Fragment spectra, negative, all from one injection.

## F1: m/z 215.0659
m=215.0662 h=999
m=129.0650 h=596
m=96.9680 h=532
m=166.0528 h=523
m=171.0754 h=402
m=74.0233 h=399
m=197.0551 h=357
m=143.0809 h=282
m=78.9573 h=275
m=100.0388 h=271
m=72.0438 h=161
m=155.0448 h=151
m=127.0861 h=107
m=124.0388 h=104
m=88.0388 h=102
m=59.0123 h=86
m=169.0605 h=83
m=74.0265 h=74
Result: Mass differences fit H2O to 197.0551, CH2O2 to 169.0605, C2H4O2 to 155.0448. RT 14.6 min. CE 35.

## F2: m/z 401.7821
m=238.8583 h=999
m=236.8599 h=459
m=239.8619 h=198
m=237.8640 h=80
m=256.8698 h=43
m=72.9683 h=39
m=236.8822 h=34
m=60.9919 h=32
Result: Reads as inorganic or metal-containing ion. RT 17.4 min. CE 35.

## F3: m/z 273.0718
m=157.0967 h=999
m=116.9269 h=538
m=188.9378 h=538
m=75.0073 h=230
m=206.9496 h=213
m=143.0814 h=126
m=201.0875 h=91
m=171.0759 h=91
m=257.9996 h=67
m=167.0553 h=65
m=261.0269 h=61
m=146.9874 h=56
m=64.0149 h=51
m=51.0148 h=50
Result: Ion formula C10H13N2O7-; adduct and structure open. This ion alone may not settle the call. RT 14.7 min. CE 40.

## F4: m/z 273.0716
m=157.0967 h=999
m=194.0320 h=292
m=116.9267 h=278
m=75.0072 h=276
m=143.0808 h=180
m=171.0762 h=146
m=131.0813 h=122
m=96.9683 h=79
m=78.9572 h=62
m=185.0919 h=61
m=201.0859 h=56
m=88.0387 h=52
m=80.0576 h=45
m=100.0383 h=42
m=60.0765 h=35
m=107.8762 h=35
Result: Best ion formula, uncertain: C10H13N2O7-. This ion alone may not settle the call. RT 12.7 min. CE 40.

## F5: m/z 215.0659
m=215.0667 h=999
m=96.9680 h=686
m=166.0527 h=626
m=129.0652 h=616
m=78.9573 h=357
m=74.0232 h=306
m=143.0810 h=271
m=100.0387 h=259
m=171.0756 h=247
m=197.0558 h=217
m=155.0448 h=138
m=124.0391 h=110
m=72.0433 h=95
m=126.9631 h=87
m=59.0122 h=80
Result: Mass differences fit H2O to 197.0558, C2H4O2 to 155.0448, C3H2O3 to 129.0652. RT 15.2 min. CE 35.

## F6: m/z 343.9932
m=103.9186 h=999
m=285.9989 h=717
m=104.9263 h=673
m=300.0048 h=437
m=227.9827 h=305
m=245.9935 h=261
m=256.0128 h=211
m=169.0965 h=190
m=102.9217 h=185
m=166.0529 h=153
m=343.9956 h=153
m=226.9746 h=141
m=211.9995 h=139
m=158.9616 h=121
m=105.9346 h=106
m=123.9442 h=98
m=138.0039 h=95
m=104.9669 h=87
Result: Reads as inorganic or metal-containing ion. RT 25.7 min. CE 35.

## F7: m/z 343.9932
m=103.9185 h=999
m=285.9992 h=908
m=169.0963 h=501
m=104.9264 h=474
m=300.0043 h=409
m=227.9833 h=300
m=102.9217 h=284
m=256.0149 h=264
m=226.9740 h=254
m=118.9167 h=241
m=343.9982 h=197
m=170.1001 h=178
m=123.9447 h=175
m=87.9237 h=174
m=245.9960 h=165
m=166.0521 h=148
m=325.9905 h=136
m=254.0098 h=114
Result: Reads as inorganic or metal-containing ion. RT 23.2 min. CE 35.

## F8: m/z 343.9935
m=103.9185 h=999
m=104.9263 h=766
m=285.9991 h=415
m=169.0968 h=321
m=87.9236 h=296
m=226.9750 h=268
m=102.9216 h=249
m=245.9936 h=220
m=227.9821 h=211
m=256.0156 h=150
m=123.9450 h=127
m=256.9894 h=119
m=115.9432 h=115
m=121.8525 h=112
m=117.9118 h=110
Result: Reads as inorganic or metal-containing ion. RT 14.6 min. CE 40.

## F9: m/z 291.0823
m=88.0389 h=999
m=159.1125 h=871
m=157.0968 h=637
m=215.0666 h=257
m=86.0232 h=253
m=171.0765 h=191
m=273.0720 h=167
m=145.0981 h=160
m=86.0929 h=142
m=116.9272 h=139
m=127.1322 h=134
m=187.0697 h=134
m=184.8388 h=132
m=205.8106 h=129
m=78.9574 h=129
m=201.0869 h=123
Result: Ion formula C10H15N2O8-; adduct and structure open. RT 14.4 min. CE 40.

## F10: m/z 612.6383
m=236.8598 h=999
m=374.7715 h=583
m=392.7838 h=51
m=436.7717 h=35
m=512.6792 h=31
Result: Reads as inorganic or metal-containing ion. RT 17.2 min. CE 35.

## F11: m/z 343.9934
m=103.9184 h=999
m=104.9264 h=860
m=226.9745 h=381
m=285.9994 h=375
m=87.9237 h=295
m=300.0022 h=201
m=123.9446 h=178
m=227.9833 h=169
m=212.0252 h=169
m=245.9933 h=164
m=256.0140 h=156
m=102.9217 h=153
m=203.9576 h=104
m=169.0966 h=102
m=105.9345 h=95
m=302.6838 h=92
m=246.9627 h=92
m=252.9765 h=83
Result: Reads as inorganic or metal-containing ion. RT 13.9 min. CE 40.

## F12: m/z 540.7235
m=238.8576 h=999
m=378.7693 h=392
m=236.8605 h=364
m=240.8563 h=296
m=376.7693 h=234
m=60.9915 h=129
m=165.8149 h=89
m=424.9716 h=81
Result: Reads as inorganic or metal-containing ion. RT 17.4 min. CE 35.

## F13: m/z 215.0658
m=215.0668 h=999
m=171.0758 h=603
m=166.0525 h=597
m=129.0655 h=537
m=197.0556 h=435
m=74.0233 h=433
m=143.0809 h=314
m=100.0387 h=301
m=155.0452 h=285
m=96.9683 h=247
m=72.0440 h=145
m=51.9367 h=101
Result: Mass differences fit H2O to 197.0556, CO2 to 171.0758, C2H4O2 to 155.0452, C3H2O3 to 129.0655. RT 15.8 min. CE 35.

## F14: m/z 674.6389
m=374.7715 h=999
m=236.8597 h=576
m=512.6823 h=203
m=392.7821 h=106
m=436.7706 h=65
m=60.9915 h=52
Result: Reads as inorganic or metal-containing ion. RT 17.2 min. CE 35.

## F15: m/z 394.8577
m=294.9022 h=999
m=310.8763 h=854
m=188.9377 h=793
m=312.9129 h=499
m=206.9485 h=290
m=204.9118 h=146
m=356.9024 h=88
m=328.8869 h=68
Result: Reads as inorganic or metal-containing ion. RT 16.7 min. CE 35.

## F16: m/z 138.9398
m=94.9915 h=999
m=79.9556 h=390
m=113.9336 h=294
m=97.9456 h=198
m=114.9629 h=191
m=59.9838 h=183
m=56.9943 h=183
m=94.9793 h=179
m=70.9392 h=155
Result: Reads as inorganic or metal-containing ion. RT 23.2 min. CE 35.

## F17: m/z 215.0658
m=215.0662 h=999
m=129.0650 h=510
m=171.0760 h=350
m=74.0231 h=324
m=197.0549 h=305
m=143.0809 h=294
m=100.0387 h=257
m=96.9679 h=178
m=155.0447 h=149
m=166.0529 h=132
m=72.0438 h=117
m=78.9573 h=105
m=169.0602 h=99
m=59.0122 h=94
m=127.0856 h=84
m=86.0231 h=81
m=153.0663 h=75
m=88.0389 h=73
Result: Mass differences fit H2O to 197.0549, CO2 to 171.0760, CH2O2 to 169.0602, C2H4O2 to 155.0447. RT 12.9 min. CE 35.

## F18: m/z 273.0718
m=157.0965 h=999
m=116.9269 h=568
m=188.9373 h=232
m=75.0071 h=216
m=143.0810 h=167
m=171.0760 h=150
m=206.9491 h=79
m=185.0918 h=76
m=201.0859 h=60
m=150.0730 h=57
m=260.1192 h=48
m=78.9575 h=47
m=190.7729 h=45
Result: Ion formula C10H13N2O7-; adduct and structure open. This ion alone may not settle the call. Much of the strong signal is not assigned to this ion. RT 13.5 min. CE 40.

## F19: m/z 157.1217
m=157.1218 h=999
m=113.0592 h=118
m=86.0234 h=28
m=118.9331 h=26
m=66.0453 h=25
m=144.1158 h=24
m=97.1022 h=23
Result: Mass differences fit C2H4O2 to 97.1022. Fragments with one fitting formula: 97.1022 C7H13-. RT 27.4 min. CE 35.

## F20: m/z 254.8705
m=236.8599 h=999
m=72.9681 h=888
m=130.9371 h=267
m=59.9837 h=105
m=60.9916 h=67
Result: Reads as inorganic or metal-containing ion. RT 17.0 min. CE 35.

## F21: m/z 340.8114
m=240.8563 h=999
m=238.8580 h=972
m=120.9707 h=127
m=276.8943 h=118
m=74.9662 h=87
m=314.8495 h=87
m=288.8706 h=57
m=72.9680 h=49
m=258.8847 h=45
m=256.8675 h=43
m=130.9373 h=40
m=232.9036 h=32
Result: Reads as inorganic or metal-containing ion. RT 17.4 min. CE 35.

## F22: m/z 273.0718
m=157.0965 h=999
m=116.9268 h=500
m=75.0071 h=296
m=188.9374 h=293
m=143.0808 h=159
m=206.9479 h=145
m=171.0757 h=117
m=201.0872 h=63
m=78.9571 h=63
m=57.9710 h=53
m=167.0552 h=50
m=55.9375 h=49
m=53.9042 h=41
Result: Ion formula C10H13N2O7-; adduct and structure open. This ion alone may not settle the call. Much of the strong signal is not assigned to this ion. RT 14.2 min. CE 40.

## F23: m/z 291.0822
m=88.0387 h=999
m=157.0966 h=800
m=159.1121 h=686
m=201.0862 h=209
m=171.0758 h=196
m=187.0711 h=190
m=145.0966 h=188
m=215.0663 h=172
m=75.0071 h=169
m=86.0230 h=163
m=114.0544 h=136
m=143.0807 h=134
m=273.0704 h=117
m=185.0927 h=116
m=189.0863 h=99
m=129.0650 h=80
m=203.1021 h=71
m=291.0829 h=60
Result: Best structure, with high confidence: EDTA, O=C(O)CN(CCN(CC(=O)O)CC(=O)O)CC(=O)O (C10H16N2O8, [M-H]-). RT 13.6 min. CE 40.

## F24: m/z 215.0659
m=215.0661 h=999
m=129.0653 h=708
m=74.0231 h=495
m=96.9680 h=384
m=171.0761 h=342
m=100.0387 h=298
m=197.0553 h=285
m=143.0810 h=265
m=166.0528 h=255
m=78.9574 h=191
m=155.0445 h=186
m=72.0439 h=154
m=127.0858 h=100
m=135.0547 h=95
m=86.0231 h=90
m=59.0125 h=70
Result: Mass differences fit H2O to 197.0553, CO2 to 171.0761, C2H4O2 to 155.0445, C3H2O3 to 129.0653. RT 13.8 min. CE 35.

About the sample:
Sample origin: Mus musculus
Acquired on: Thermo Q Exactive Orbitrap
Sample metadata: health: normal pregnancy (euglycemic); genotype: wild type dam; material: maternal serum; time: embryonic day 10; treatment: 13C-glucose infusion of dam for 3 hours; chromatography: HILIC; SeQuant ZIC-HILIC (150 x 2.1mm,5um)
Data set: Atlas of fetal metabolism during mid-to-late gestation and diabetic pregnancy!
